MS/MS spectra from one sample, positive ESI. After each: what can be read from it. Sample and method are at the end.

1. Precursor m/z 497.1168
> 136.0613;100 = C5H6N5+
> 428.0389;20
> 348.0705;19
> 437.1472;15
> 293.0986;14
> 177.0281;11
> 438.1565;9
> 335.0883;8
> 439.1672;7
> 306.0825;5
Assignment: Ion C18H22N6O9P+, likely [M+H]+ of C18H21N6O9P; structure open. Likely class: Purine nucleotides. (p = 0.76). Elutes at 151 s.
Possible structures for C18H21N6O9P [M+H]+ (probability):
  2-Amino-3-hydroxy-4-methylbenzoyl-AMP, Cc1ccc(C(=O)OP(=O)(O)OCC2OC(n3cnc4c(N)ncnc43)C(O)C2O)c(N)c1O: 0.44
  Cc1ncc(COP(=O)(O)OC2C(CO)OC(n3cnc4c(N)ncnc43)C2O)c(C=O)c1O: 0.07
  other: 0.49

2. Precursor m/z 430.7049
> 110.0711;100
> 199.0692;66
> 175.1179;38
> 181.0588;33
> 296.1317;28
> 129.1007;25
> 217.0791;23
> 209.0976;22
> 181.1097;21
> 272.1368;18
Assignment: Formula: undetermined. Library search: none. Elutes at 160 s.

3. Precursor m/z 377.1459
> 243.0861;100
> 172.0869;37 = C10H10N3+
> 216.0803;24 = C16H10N+
> 377.1463;16 = C17H21N4O6+ precursor
> 198.0641;14
> 244.0927;14 = C9H14N3O5+
> 199.1021;9
> 173.0928;8
> 279.1334;8 = C14H19N2O4+
> 200.0849;7
Assignment: Likely Riboflavin, Cc1cc2nc3c(=O)[nH]c(=O)nc-3n(CC(O)C(O)C(O)CO)c2cc1C (C17H20N4O6, [M+H]+). Likely class: Pteridines and derivatives. (p = 0.88). Elutes at 191 s.
Possible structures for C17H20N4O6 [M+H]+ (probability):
  Riboflavin, Cc1cc2nc3c(=O)[nH]c(=O)nc-3n(CC(O)C(O)C(O)CO)c2cc1C: 0.88
  other: 0.12

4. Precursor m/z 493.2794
> 265.0861;100 = C17H13O3+
> 493.2810;39 = C28H37N4O4+ precursor
> 155.1195;33
> 251.0706;31 = C16H11O3+
> 110.0696;19
> 120.0590;18
> 229.1997;18
> 119.0504;17
> 266.0903;13
> 214.1922;12
Assignment: [M+H]+ of C28H36N4O4; a weak lead is O=C1C2c3cc(ccc3OC2c2ccc(O)cc2)C2CC(O)=NCCCN1CCCCNCCCN2 or something close to it. This scan alone may not settle the call. (p = 0.51). Elutes at 195 s.
Possible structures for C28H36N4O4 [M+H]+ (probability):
  O=C1C2c3cc(ccc3OC2c2ccc(O)cc2)C2CC(O)=NCCCN1CCCCNCCCN2: 0.28
  O=C1CC2NCCCNCCCCN(CCCN1)C(=O)C=Cc1ccc(O)c(c1)Oc1ccc2cc1: 0.10
  O=C1CC2NCCCNCCCCN(CCCN1)C(=O)C1c3c(cccc32)OC1c1ccc(O)cc1: 0.09
  O=C1CC2NCCCCNCCCN(CCCN1)C(=O)C1c3cc2ccc3OC1c1ccc(O)cc1: 0.05
  other: 0.48

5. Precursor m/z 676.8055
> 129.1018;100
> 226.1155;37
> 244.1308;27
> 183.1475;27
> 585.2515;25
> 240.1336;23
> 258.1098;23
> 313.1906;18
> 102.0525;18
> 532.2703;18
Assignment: Formula: undetermined. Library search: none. Elutes at 206 s.

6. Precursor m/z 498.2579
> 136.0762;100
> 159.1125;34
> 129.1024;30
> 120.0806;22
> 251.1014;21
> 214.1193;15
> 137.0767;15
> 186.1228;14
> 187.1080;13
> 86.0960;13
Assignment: Fragments with one fitting formula: 129.1024 C6H13N2O+, 120.0806 C8H10N+, 86.0960 C5H12N+. Commonly read as 120.0806 (phenylalanine immonium), though other structures fit. Formula: undetermined. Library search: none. Elutes at 218 s.

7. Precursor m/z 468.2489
> 177.0542;100 = C10H9O3+
> 147.0438;50 = C9H7O2+
> 204.1026;37
> 234.1124;29 = C13H16NO3+
> 145.0294;26
> 292.2006;15 = C16H26N3O2+
> 322.2137;12 = C22H28NO+
> 178.0563;11
> 275.1713;9
> 110.0691;7
Assignment: [M+H]+ of C26H33N3O5; a weak lead is COc1cc(C=CC(=O)NCCCCN(CCCN)C(=O)C=Cc2ccc(O)cc2)ccc1O or something close to it. (p = 0.53). Elutes at 223 s.
Possible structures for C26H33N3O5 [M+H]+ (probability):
  COc1cc(C=CC(=O)NCCCCN(CCCN)C(=O)C=Cc2ccc(O)cc2)ccc1O: 0.12
  COc1cc(C=CC(=O)NCCCCNCCCNC(=O)C=Cc2ccc(O)cc2)ccc1O: 0.11
  COc1cc(C=CC(=O)N(CCCCN)CCCNC(=O)C=Cc2ccc(O)cc2)ccc1O: 0.10
  COc1cc(C=CC(=O)NCCCNCCCCNC(=O)C=Cc2ccc(O)cc2)ccc1O: 0.05
  other: 0.62

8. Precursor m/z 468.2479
> 177.0557;100 = C13H7N+•
> 147.0439;59 = C9H7O2+
> 204.1024;48
> 322.2125;20
> 178.0580;19
> 145.0298;15
> 248.1289;14 = C17H16N2+•
> 451.2299;11
> 110.0711;10 = C5H8N3+
> 120.0829;9
Assignment: [M+H]+ of C26H33N3O5; a weak lead is COc1cc(C=CC(=O)NCCCCNCCCNC(=O)C=Cc2ccc(O)cc2)ccc1O or something close to it. (p = 0.52). Elutes at 228 s.
Possible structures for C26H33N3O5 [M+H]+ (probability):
  COc1cc(C=CC(=O)NCCCCNCCCNC(=O)C=Cc2ccc(O)cc2)ccc1O: 0.06
  COc1cc(C=CC(=O)NCCCNCCCCNC(=O)C=Cc2ccc(O)cc2)ccc1O: 0.05
  COc1cc(C=CC(=O)N(CCCCN)CCCNC(=O)C=Cc2ccc(O)cc2)ccc1O: 0.04
  COc1cc(C=CC(=O)N(CCCN)CCCCNC(=O)C=Cc2ccc(O)cc2)ccc1O: 0.04
  COc1cc(C=CC(=O)NCCCN(CCCCN)C(=O)C=Cc2ccc(O)cc2)ccc1O: 0.03
  other: 0.78

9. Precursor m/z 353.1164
> 142.0307;100 = C6H8NOS+
> 120.0800;85 = C8H10N+
> 97.0102;43 = C5H5S+
> 114.0377;21 = C5H8NS+
> 206.0628;18 = C11H12NOS+
> 103.0526;12
> 160.0456;11
> 80.0481;11
> 108.0424;10
> 172.0723;7
Assignment: Ion C16H21N2O5S+, likely [M+H]+ of C16H20N2O5S; structure open. (p = 0.85). Elutes at 231 s.

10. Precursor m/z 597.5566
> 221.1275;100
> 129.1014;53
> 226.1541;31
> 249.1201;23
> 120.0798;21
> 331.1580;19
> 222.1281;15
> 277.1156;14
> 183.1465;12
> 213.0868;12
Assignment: Fragments with one fitting formula: 120.0798 C8H10N+. Commonly read as 120.0798 (phenylalanine immonium), though other structures fit. Formula: undetermined. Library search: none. Elutes at 245 s.

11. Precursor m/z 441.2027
> 177.0548;100 = C10H9O3+ feruloyl acylium
> 145.0291;55
> 178.0577;12
> 265.1552;10 = C14H21N2O3+ from *NCCCCNC(=O)C=Cc1ccc(O)c(OC)c1
> 149.0576;9
> 233.1626;6
> 136.0779;6
> 117.0357;6
> 150.0542;5 = C8H8NO2+
> 177.0875;5
Assignment: Likely Diferuloyl putrescine, COc1cc(C=CC(=O)NCCCCNC(=O)C=Cc2ccc(O)c(OC)c2)ccc1O (C24H28N2O6, [M+H]+). Likely class: Cinnamic acids and derivatives. (p = 0.83). Elutes at 267 s.
Possible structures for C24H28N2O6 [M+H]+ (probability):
  Diferuloyl putrescine, COc1cc(C=CC(=O)NCCCCNC(=O)C=Cc2ccc(O)c(OC)c2)ccc1O: 0.83
  other: 0.17

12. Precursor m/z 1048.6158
> 1031.5929;100
> 498.2880;54
> 462.2661;52
> 516.3016;50
> 1032.5846;41 = C51H90N3O14S2+
> 480.2836;34 = C28H38N3O4+
> 533.3223;31
> 1033.5883;25 = C51H91N3O14S2+•
> 517.2985;23
> 538.2859;21
Assignment: Ion formula C52H94N3O14S2+; adduct and structure open. Another ion of the same compound would help confirm this. (p = 0.92). Elutes at 278 s.

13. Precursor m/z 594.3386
> 594.3412;100 = C33H49NNaO7+ precursor
> 413.2578;21
> 182.0813;13 = C9H12NO3+
> 592.3127;5
> 337.2503;5
> 518.3242;5
> 576.3216;4
> 519.3221;4
> 338.2660;3
> 377.2173;3
Assignment: Ion formula probably C33H49NNaO7+. (p = 0.79). Elutes at 313 s.

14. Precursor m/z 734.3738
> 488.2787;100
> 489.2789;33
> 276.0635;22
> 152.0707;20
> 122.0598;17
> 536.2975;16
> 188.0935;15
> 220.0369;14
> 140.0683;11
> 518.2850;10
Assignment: Fragments with one fitting formula: 152.0707 C8H10NO2+, 122.0598 C7H8NO+. Formula: undetermined. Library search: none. Elutes at 350 s.

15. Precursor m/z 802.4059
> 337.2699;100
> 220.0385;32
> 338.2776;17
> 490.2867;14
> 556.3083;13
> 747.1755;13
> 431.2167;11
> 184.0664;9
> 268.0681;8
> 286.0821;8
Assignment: Formula: undetermined. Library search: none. Elutes at 357 s.

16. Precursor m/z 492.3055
> 184.0728;100 = C5H15NO4P+
> 104.1067;62 = C5H14NO+
> 285.2407;35 = C17H33O3+
> 86.0936;29
> 146.9792;28
> 431.2232;10
> 124.9969;8
> 147.9844;8
> 318.1443;7 = C14H25NO5P+
> 229.1189;6 = C8H22O5P+
Assignment: Probably LPC 16:2, C24H46NO7P, as [M+H]+. (p = 0.76). Elutes at 358 s.

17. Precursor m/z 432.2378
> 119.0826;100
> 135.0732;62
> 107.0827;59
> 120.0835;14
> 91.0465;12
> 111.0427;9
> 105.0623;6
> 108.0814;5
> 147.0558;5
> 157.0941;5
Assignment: Ion formula probably C24H34NO6+. Some main peaks are unassigned, so the spectrum may be mixed. Elutes at 361 s.

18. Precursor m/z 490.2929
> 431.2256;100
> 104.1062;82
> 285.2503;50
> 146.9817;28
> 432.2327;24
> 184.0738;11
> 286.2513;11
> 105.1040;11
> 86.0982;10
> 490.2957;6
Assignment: Ion formula probably C24H45NO7P+. Some main peaks are unassigned, so the spectrum may be mixed. Elutes at 364 s.

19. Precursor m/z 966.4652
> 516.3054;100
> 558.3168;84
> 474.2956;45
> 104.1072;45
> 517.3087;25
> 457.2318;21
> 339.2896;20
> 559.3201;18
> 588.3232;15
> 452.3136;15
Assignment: Fragments with one fitting formula: 104.1072 C5H14NO+. Commonly read as 104.1072 (choline), though other structures fit. Formula: undetermined. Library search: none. Elutes at 375 s.

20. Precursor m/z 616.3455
> 313.2721;100 = C19H37O3+
> 220.0378;20
> 337.2737;19 = C21H37O3+
> 311.2594;18 = C22H33N+•
> 314.2768;18
> 188.0886;12
> 239.2372;11 = C16H31O+
> 152.0697;8 = C8H10NO2+
> 283.0256;7
> 98.9845;7 = H4O4P+
Assignment: Ion C27H55NO12P+, likely [M+H]+ of C27H54NO12P; structure open. Likely class: Glycerophospholipids. (p = 0.76). Elutes at 378 s.
Possible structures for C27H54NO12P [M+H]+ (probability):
  CCCCCCCCCCCCCCCC(=O)OCC(O)COP(=O)(O)OCCNCC1(O)OCC(O)C(O)C1O: 0.11
  CCCCCCCCCCCCCCCC(=O)OC(CO)COP(=O)(O)OCCNCC1(O)OCC(O)C(O)C1O: 0.06
  other: 0.83

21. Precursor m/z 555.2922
> 155.0089;100 = C3H8O5P+
> 98.9836;48 = H4O4P+
> 313.2739;41 = C19H37O3+
> 314.2747;16
> 239.2349;14 = C16H31O+
> 184.0705;11
> 95.0890;9
> 97.0998;7
> 116.0737;6
> 196.0270;5
Assignment: Ion formula probably C25H48O11P+. Another ion of the same compound would help confirm this. (p = 0.66). Elutes at 386 s.

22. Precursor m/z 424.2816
> 252.2684;100 = C17H34N+
> 270.2798;20
> 253.2713;17
> 350.2429;5 = C17H37NO4P+
> 155.0081;5
> 271.2827;3
> 98.9841;2
> 254.2695;2
Assignment: A weak lead: LPE O-15:1, C20H42NO6P, [M+H]+. This scan alone may not settle the call. (p = 0.80). Elutes at 388 s.

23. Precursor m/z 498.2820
> 313.2727;100 = C19H37O3+
> 184.0735;76 = C5H15NO4P+
> 173.0201;18 = C3H10O6P+
> 314.2786;18
> 98.9842;17 = H4O4P+
> 155.0087;17
> 239.2359;14 = C16H31O+
> 326.2760;10
> 106.0469;7
> 185.0763;7
Assignment: A weak lead: LPS 16:0, C22H44NO9P, [M+H]+. (p = 0.67). Elutes at 390 s.

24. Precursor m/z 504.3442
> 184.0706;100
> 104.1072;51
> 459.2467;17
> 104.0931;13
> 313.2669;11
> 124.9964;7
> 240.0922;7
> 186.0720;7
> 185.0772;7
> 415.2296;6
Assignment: Ion formula C26H51NO6P+; adduct and structure open. This scan alone may not settle the call. Some main peaks are unassigned, so the spectrum may be mixed. Elutes at 401 s.

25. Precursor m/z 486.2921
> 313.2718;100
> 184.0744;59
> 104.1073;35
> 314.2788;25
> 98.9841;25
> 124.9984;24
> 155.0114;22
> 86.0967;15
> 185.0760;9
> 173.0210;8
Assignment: Fragments with one fitting formula: 104.1073 C5H14NO+, 86.0967 C5H12N+. Commonly read as 104.1073 (choline), though other structures fit. Formula: undetermined. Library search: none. Elutes at 418 s.

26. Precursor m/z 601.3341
> 341.3044;100 = C21H41O3+
> 342.3082;26
> 155.0102;19 = C3H8O5P+
> 98.9837;7 = H4O4P+
> 173.0204;6 = C3H10O6P+
> 267.2688;4
> 261.0373;4
> 343.3104;3
> 335.0768;2
Assignment: Probably LPI 18:0, C27H53O12P, as [M+H]+. (p = 0.78). Elutes at 425 s.

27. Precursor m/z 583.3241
> 155.0102;100 = C3H8O5P+
> 341.3049;30 = C21H41O3+
> 95.0866;18
> 98.9844;17 = H4O4P+
> 342.3092;9
> 317.0599;6
> 156.0149;6
> 268.2725;4
> 81.0701;4
> 285.2856;4
Assignment: Probably LPI 18:0, C27H53O12P, as [M+H-H2O]+. (p = 0.74). Elutes at 425 s.

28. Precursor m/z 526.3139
> 341.3040;100 = C21H41O3+
> 184.0726;65 = C5H15NO4P+
> 104.1049;30
> 342.3085;21
> 185.0763;18
> 354.2952;11
> 95.0838;10
> 186.0747;10
> 285.2795;10
> 125.0027;9
Assignment: A weak lead: LPS 18:0, C24H48NO9P, [M+H]+. This scan alone may not settle the call. (p = 0.51). Elutes at 425 s.

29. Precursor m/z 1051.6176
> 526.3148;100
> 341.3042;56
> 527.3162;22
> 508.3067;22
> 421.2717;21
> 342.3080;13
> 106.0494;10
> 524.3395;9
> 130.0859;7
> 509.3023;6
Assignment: Ion formula C48H97N2O18P2+; adduct and structure open. Some main peaks are unassigned, so the spectrum may be mixed. Elutes at 430 s.

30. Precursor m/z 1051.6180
> 526.3135;100
> 341.3054;72
> 508.3046;30 = C31H42NO5+
> 527.3155;25
> 421.2735;24
> 106.0494;18 = C3H8NO3+
> 342.3083;13
> 509.3071;7
> 260.0521;7 = C6H15NO8P+
> 354.3030;5
Assignment: Ion formula C48H97N2O18P2+; adduct and structure open. (p = 0.95). Elutes at 430 s.

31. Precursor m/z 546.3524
> 146.9812;100 = C2H5NaO4P+
> 341.3039;98 = C21H41O3+
> 184.0732;72
> 487.2777;37 = C23H45NaO7P+
> 461.2596;34 = C21H43NaO7P+
> 104.1063;28 = C5H14NO+
> 342.3069;22
> 195.0016;21 = C3H9NaO6P+
> 207.9964;20 = C3H8NNaO6P+
> 477.2324;12
Assignment: Probably LPC 18:0, C26H54NO7P, as [M+Na]+. (p = 0.74). Elutes at 437 s.

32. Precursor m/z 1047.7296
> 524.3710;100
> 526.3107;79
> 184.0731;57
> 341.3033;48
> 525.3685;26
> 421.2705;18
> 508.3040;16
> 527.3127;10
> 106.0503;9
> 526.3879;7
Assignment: Ion formula probably C52H109N2O14P2+. Some main peaks are unassigned, so the spectrum may be mixed. Elutes at 438 s.

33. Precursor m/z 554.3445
> 369.3357;100 = C23H45O3+
> 370.3361;41
> 155.0081;30
> 184.0723;23 = C5H15NO4P+
> 98.9833;22 = H4O4P+
> 382.3334;20
> 173.0220;16
> 95.0879;10
> 106.0484;9
> 123.1181;8
Assignment: Probably LPS 20:0, C26H52NO9P, as [M+H]+. (p = 0.76). Elutes at 479 s.

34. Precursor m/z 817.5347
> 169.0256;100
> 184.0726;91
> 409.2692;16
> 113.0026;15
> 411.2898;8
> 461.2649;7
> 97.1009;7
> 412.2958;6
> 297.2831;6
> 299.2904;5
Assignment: Fragments with one fitting formula: 97.1009 C7H13+. Formula: undetermined. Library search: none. Elutes at 482 s.

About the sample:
Organism or sample type: Mus musculus
MS platform: maXis
Method: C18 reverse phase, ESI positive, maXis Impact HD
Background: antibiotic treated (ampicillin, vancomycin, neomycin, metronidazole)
Health: healthy
Extract: methanol-water (7:3)
Treatment: gavage of Tyrosocholic acid
Material: stomach
Project: Antibiotic Mice All Tissue
Tags: Antibiotics, Bile Acids, Mice tissue
